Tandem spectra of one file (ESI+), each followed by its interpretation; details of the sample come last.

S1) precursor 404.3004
[50.9894,10]; [58.0657,16]; [74.0603,21]; [86.0600,236] [C4H8NO+]; [104.0705,999] [C4H10NO2+]; [147.1394,12]; [148.1121,14]; [175.0986,14]; [204.1597,108] [C10H22NO3+]; [214.8897,16]; [290.1959,32]; [291.7021,14]; [328.8387,15]; [404.3004,81] [precursor]
Annotation: Tentative composition C21H42NO6+. This scan alone may not settle the call. (p = 0.71). Retention 4.4 min.

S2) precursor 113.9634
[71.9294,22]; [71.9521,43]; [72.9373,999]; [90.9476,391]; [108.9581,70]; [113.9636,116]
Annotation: Likely iron adduct ion: FeC2H4NO+. (p = 0.97). Retention 4.4 min.

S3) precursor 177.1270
[55.0182,18] [C3H3O+]; [57.0705,17] [C4H9+]; [67.0545,42] [C5H7+]; [69.0700,24] [C5H9+]; [70.9924,21]; [79.0544,49] [C6H7+ (loss of C6H10O)]; [81.0700,149] [C6H9+ (loss of C6H8O)]; [83.0856,25] [C6H11+ (loss of C6H6O)]; [84.9317,22]; [85.1086,18]; [91.0540,48] [C7H7+ (loss of C5H10O)]; [93.0698,156] [C7H9+ (loss of C5H8O)]; [95.0854,121] [C7H11+ (loss of C5H6O)]; [100.9326,19]; [102.9903,17]; [105.0695,22] [C8H9+ (loss of C4H8O)]; [107.0853,157] [C8H11+ (loss of C4H6O)]; [109.1010,27] [C8H13+ (loss of C4H4O)]; [117.0333,75]; [117.0698,84] [C9H9+ (loss of C3H8O)]; [119.0492,24] [C8H7O+ (loss of C4H10)]; [119.0853,20] [C9H11+ (loss of C3H6O)]; [121.1008,213] [C9H13+ (loss of C3H4O)]; [131.0853,112] [C10H11+ (loss of C2H6O)]; [133.1012,96] [C10H13+ (loss of C2H4O)]; [135.1165,114] [C10H15+ (loss of C2H2O)]; [145.0283,291]; [149.0599,40]; [149.1326,81] [C11H17+ (loss of CO)]; [159.1165,162] [C12H15+ (loss of H2O)]; [177.1273,999] [precursor]
Annotation: The ion is C12H17O+. (p = 1.00). Retention 4.4 min.

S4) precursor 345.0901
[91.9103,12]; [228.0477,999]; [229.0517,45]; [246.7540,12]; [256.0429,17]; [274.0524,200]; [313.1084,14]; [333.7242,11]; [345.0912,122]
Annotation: Ranked ion formulas (unconfirmed): C17H17N2O4S+ (80% of fragment height); C11H18N2NaO9+ (71% of fragment height). Top candidate: [M+H]+ of C17H16N2O4S. Under C17H17N2O4S+: fragments: 274.0524 C14H12NO3S+, 228.0477 C13H10NOS+. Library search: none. Retention 4.4 min.

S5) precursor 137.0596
[67.0546,111] [C5H7+ (loss of C3H2O2)]; [68.9975,30] [C3HO2+ (loss of C5H8)]; [79.0544,24] [C6H7+ (loss of C2H2O2)]; [81.0335,28] [C5H5O+ (loss of C3H4O)]; [81.0700,229] [C6H9+ (loss of C2O2)]; [91.0541,117] [C7H7+ (loss of CH2O2)]; [93.0699,43] [C7H9+ (loss of CO2)]; [95.0490,30] [C6H7O+ (loss of C2H2O)]; [95.0856,160]; [96.0443,27]; [99.9190,30]; [109.0647,107] [C7H9O+ (loss of CO)]; [109.1012,40]; [119.0489,42] [C8H7O+ (loss of H2O)]; [122.0357,49] [C7H6O2+•]; [137.0596,999] [precursor]
Annotation: Likely formula C8H8O2 ([M+H]+, ion C8H9O2+). (p = 0.79). Retention 4.4 min.
Possible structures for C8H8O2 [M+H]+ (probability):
Phenylacetic acid, O=C(O)Cc1ccccc1, p=0.10
4-Hydroxyphenylacetaldehyde, O=CCc1ccc(O)cc1, p=0.04
something else, p=0.86

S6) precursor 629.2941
[51.0263,31]; [53.9732,32]; [147.0657,57]; [188.0689,58]; [202.0840,450] [C10H13NNaO2+]; [313.1515,999]; [325.1530,171]; [327.1332,313] [C18H19N2O4+]; [381.1418,247]; [400.1152,49]; [449.6600,45]; [481.0341,53]
Annotation: Likely formula C33H42N4O7 ([M+Na]+, ion C33H42N4NaO7+). Class: Tetrapyrroles and derivatives. (p = 0.79). Retention 4.5 min.

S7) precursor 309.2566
[62.0024,33]; [67.0545,30] [C5H7+]; [69.0703,29] [C5H9+]; [81.0699,135] [C6H9+]; [91.9129,49]; [93.0700,67] [C7H9+]; [95.0855,67] [C7H11+]; [107.0853,49] [C8H11+]; [109.0647,38]; [109.1013,60] [C8H13+]; [115.8722,32]; [121.1011,39] [C9H13+]; [123.1173,37] [C9H15+]; [133.1018,36] [C10H13+]; [135.1169,40] [C10H15+]; [145.1011,60] [C11H13+]; [147.1165,70] [C11H15+]; [149.1323,40] [C11H17+]; [159.1168,61] [C12H15+]; [161.1322,72] [C12H17+]; [173.1331,32] [C13H17+]; [199.1483,117] [C15H19+]; [201.1641,52] [C15H21+]; [213.1642,69] [C16H21+ (loss of C7H12)]; [267.2105,41] [C20H27+ (loss of C3H6)]; [309.2558,999] [precursor]
Annotation: Tentative composition C23H33+. This scan alone may not settle the call. (p = 0.69). Retention 4.5 min.

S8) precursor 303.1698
[55.0030,36]; [92.8792,41]; [93.0704,46] [C7H9+]; [124.0757,301] [C7H10NO+]; [135.1174,57] [C10H15+]; [147.1169,102] [C11H15+]; [180.1021,999] [C10H14NO2+]; [243.1494,488] [C15H19N2O+ (loss of C2H4O2)]; [303.1682,456] [precursor]
Annotation: Likely formula C17H22N2O3 ([M+H]+, ion C17H23N2O3+). Class: Tetrapyrroles and derivatives. (p = 0.89). Retention 4.6 min.
Possible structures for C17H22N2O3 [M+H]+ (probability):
CCC1=C(C)C(=O)NC1=Cc1[nH]c(C)c(CCC(=O)O)c1C, p=0.17
CCC1=C(C)C(=O)NC1=Cc1[nH]c(C)c(CC(=O)OC)c1C, p=0.04
C=CC1=C(C)C(Cc2[nH]cc(CCC(=O)OC)c2C)NC1=O, p=0.04
something else, p=0.75

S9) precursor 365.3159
[55.0548,31] [C4H7+]; [67.0546,57] [C5H7+]; [70.0655,206] [C4H8N+]; [72.0810,687] [C4H10N+]; [73.0649,27]; [81.0700,159] [C6H9+]; [93.0696,38] [C7H9+]; [95.0854,112] [C7H11+]; [97.0649,23]; [98.0599,49] [C5H8NO+]; [107.0853,39] [C8H11+]; [109.1015,41] [C8H13+]; [119.0857,26]; [121.1015,38] [C9H13+]; [149.1331,35] [C11H17+]; [163.0662,23]; [217.1968,27]; [348.2896,683] [C22H38NO2+ (loss of NH3)]; [365.3170,999] [precursor]
Annotation: A weak lead: FA 18:3;O amide of putrescine, C22H40N2O2, [M+H]+. (p = 0.84). Retention 4.6 min.

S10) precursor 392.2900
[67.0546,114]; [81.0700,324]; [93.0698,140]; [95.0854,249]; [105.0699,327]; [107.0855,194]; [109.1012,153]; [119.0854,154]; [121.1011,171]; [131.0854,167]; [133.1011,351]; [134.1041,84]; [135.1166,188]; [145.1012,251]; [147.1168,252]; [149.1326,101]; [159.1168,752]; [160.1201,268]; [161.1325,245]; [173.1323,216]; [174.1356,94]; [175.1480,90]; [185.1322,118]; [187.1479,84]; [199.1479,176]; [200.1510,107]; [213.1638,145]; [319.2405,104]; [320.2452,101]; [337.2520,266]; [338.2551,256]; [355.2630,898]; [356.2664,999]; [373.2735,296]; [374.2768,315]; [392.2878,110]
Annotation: Small ions: 173.1323 C13H17+, 161.1325 C12H17+, 159.1168 C12H15+, 149.1326 C11H17+, 147.1168 C11H15+, 145.1012 C11H13+, 135.1166 C10H15+, 133.1011 C10H13+, 131.0854 C10H11+, 121.1011 C9H13+, 119.0854 C9H11+, 109.1012 C8H13+, 107.0855 C8H11+, 105.0699 C8H9+, 95.0854 C7H11+, 93.0698 C7H9+, 81.0700 C6H9+, 67.0546 C5H7+. No formula scored well. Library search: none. Retention 4.7 min.

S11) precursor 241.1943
[81.0699,64] [C6H9+]; [93.0697,32] [C7H9+]; [95.0854,72] [C7H11+]; [97.0649,19]; [105.0697,34] [C8H9+]; [107.0856,34] [C8H11+]; [119.0856,28] [C9H11+]; [131.0856,79] [C10H11+]; [133.1011,30] [C10H13+]; [143.0866,21]; [145.1009,117] [C11H13+ (loss of C7H12)]; [147.1168,93] [C11H15+ (loss of C7H10)]; [157.1013,74] [C12H13+ (loss of C6H12)]; [159.1170,90] [C12H15+ (loss of C6H10)]; [171.1167,73] [C13H15+ (loss of C5H10)]; [183.1179,20]; [185.1327,123] [C14H17+ (loss of C4H8)]; [193.1629,16]; [195.2105,17]; [197.1322,19] [C15H17+ (loss of C3H8)]; [199.1478,105] [C15H19+ (loss of C3H6)]; [223.1481,68]; [241.1951,999] [precursor]
Annotation: Likely formula C18H28O2 ([M+H-2H2O]+, ion C18H25+). (p = 0.79). Retention 4.7 min.
Possible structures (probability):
19 norandrosterone, CC12CCC3C4CCC(O)CC4CCC3C1CCC2=O as [M+H-2H2O]+, p=0.25
CC1=C2CCC3C4=C(CCC3C2CC1)CC(O)CC4 as [M+H-H2O]+, p=0.08
CC12CCC3C4=C(CCCC4)CCC3C1CCC2=O as [M+H-H2O]+, p=0.03
something else, p=0.64

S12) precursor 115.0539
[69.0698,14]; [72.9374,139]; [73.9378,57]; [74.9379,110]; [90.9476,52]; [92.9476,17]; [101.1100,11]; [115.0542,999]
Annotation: Tentative composition C9H7+. May be an in-source fragment. Retention 4.7 min.

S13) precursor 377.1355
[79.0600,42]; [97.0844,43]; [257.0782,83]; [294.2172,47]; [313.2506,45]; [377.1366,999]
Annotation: Tentative composition C21H22NaO5+. Retention 4.7 min.

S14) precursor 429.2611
[55.0547,22] [C4H7+]; [81.0701,35] [C6H9+]; [83.0862,24] [C6H11+]; [93.0697,49] [C7H9+]; [95.0853,28] [C7H11+]; [105.0703,28] [C8H9+]; [107.0854,130] [C8H11+]; [119.0857,54] [C9H11+]; [121.1011,33] [C9H13+]; [129.0705,24] [C10H9+]; [131.0854,32] [C10H11+]; [133.1013,35] [C10H13+]; [145.1012,52] [C11H13+]; [147.1168,47] [C11H15+]; [157.1016,31] [C12H13+]; [159.1169,51] [C12H15+]; [161.1326,29] [C12H17+]; [171.7862,27]; [173.1332,47] [C13H17+]; [185.1331,28] [C14H17+]; [271.2052,40] [C19H27O+]; [291.1978,27]; [325.8787,26]; [363.0744,28]; [411.2927,49]; [429.2586,999] [precursor]
Annotation: Likely formula C24H38O5 ([M+Na]+, ion C24H38NaO5+). This scan alone may not settle the call. (p = 0.82). Retention 4.7 min.
Possible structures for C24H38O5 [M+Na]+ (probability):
3-Dehydrocholic acid, CC(CCC(=O)O)C1CCC2C3C(O)CC4CC(=O)CCC4(C)C3CC(O)C12C, p=0.11
Alfaprostol, COC(=O)CCCC=CCC1C(O)CC(O)C1C#CC(O)CCC1CCCCC1, p=0.09
3alpha,6beta,7beta-Trihydroxy-5beta-chol-22-en-24-oic Acid, CC(C=CC(=O)O)C1CCC2C3C(O)C(O)C4CC(O)CCC4(C)C3CCC12C, p=0.04
something else, p=0.76

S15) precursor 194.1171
[57.0704,34] [C4H9+]; [58.0656,145] [C3H8N+]; [67.0547,17]; [71.9524,17]; [81.0698,22]; [91.9114,18]; [95.0853,68] [C7H11+ (loss of C4H5NO2)]; [103.9086,13]; [107.0489,27] [C7H7O+ (loss of C4H9NO)]; [109.1012,115] [C8H13+ (loss of C3H3NO2)]; [111.0803,35] [C7H11O+ (loss of C4H5NO)]; [119.0861,23]; [125.0965,21]; [133.1010,22]; [135.0440,605] [C8H7O2+ (loss of C3H9N)]; [135.1163,14]; [137.0963,32] [C9H13O+ (loss of C2H3NO)]; [147.1164,18]; [149.1325,65]; [167.1430,53]; [175.1484,35]; [194.1175,999] [precursor]
Annotation: [M]+ of C11H16NO2; a weak lead is (4-carboxyphenyl)methyl-trimethylazanium, C[N+](C)(C)Cc1ccc(C(=O)O)cc1 or something close to it. (p = 0.51). Retention 4.8 min.
Possible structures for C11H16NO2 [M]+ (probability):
(4-carboxyphenyl)methyl-trimethylazanium, C[N+](C)(C)Cc1ccc(C(=O)O)cc1, p=0.40
something else, p=0.60

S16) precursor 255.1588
[57.0704,61] [C4H9+]; [84.9597,47]; [103.0937,36]; [109.1012,176] [C8H13+]; [117.9119,35]; [135.0808,60] [C9H11O+]; [137.0961,69] [C9H13O+]; [139.0755,83] [C8H11O2+]; [143.0420,38]; [149.1325,192] [C11H17+]; [151.1477,110] [C11H19+]; [167.1436,52] [C11H19O+ (loss of C3H4O3)]; [191.1434,56] [C13H19O+ (loss of CH2O2 + H2O)]; [195.1380,999] [C12H19O2+ (loss of C2H4O2)]
Annotation: Likely formula C14H22O4 ([M+H]+, ion C14H23O4+). (p = 0.89). Retention 4.8 min.

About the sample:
Source: Mus musculus
MS platform: Q Exactive
Preparation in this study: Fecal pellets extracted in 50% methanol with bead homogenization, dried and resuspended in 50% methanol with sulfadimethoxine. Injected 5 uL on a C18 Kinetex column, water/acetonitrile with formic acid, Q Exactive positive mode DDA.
Sample metadata: latitude and longitude as deposited: 40.10 N, 107.25 W; material: feces; strain: C57BL/6N; setting: chronic disruption of rhythms; method: C18 reverse phase, positive mode, Q Exactive; time: day 48; social defeat: SHC; treatment: heat-killed Mycobacterium vaccae immunization (vs vehicle)
Title: ONR Primary - Stool
